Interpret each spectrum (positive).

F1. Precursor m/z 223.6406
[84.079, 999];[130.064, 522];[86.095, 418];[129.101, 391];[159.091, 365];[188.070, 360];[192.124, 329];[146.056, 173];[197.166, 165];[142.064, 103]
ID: Unknown. Retention time: 2.3 min.

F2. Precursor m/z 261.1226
[261.122, 999] "C14H17N2O3+ (precursor)";[120.080, 761];[170.067, 237] "C7H10N2O3+•";[129.100, 179];[86.095, 136] "C5H12N+";[110.072, 135];[84.081, 125] "C5H10N+";[114.053, 123] "C5H8NO2+";[116.069, 99] "C5H10NO2+";[136.075, 98] "C8H10NO+"
ID: Likely formula C14H16N2O3 ([M+H]+, ion C14H17N2O3+). (p = 0.77). Retention time: 2.4 min.

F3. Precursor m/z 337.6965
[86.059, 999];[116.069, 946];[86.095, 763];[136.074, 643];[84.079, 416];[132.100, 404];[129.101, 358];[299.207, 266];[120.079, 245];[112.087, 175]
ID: By mass alone: 116.069 C5H10NO2+, 86.095 C5H12N+, 86.059 C4H8NO+, 84.079 C5H10N+. Commonly read as 86.095 (leucine or isoleucine immonium), 84.079 (lysine or pipecolate immonium), though other structures fit. Retention time: 2.3 min.

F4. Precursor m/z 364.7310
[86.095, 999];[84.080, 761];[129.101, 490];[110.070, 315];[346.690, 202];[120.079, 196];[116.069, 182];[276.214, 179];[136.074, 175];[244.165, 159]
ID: By mass alone: 116.069 C5H10NO2+, 86.095 C5H12N+, 84.080 C5H10N+. Commonly read as 86.095 (leucine or isoleucine immonium), 84.080 (lysine or pipecolate immonium), though other structures fit. Retention time: 2.3 min.

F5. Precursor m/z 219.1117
[120.080, 999];[219.112, 620] "C12H15N2O2+ (precursor)";[191.116, 315] "C11H15N2O+ (loss of CO)";[146.095, 149];[121.082, 135];[174.090, 125] "C11H12NO+ (loss of CH3NO)";[103.053, 86] "C8H7+";[128.054, 70];[157.108, 68];[91.053, 63] "C7H7+"
ID: Tentatively Cyclo(L-Phe-Ala), CC1NC(=O)C(Cc2ccccc2)NC1=O or a related isomer (C12H14N2O2, [M+H]+). Class: Carboxylic acids and derivatives. (p = 0.51). Retention time: 2.3 min.
Candidates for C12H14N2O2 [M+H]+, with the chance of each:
Cyclo(L-Phe-Ala), CC1NC(=O)C(Cc2ccccc2)NC1=O: 51%
not listed: 49%

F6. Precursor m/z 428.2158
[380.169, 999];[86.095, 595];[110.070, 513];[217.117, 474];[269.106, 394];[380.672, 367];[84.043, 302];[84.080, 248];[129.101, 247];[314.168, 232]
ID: By mass alone: 86.095 C5H12N+, 84.080 C5H10N+. Commonly read as 86.095 (leucine or isoleucine immonium), 84.080 (lysine or pipecolate immonium), though other structures fit. Retention time: 2.3 min.

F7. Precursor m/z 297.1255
[104.051, 999] "C4H10NS+";[120.080, 412];[86.095, 397] "C5H12N+";[166.083, 268];[129.100, 193];[84.079, 160];[249.122, 129] "C13H17N2O3+ (loss of CH4S)";[143.117, 104] "C7H15N2O+";[297.123, 97] "C14H21N2O3S+ (precursor)";[84.042, 93]
ID: Tentatively H-Met-Phe-OH, CSCCC(N)C(=O)NC(Cc1ccccc1)C(=O)O or a related isomer (C14H20N2O3S, [M+H]+). (p = 0.64). Retention time: 2.3 min.
Candidates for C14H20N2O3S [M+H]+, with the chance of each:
H-Met-Phe-OH, CSCCC(N)C(=O)NC(Cc1ccccc1)C(=O)O: 64%
not listed: 36%

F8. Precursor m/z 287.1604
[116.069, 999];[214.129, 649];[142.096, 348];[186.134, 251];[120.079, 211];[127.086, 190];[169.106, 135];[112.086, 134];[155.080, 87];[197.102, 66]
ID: Ion formula probably C13H23N2O5+. This spectrum alone may not be enough to confirm it. Retention time: 2.3 min.

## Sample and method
Species named by the depositors: Homo sapiens
Instrument: maXis
Study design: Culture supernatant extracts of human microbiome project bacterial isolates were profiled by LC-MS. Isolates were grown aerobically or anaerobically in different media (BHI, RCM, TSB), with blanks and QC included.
Medium: brain heart infusion broth
Strain: Bacteroides dorei CL02T00C15
Extract: SPE, 100% methanol elution
Material: culture supernatant
Setting: anaerobic
Method: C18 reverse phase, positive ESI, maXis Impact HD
Project: HMP cultures full set
MassIVE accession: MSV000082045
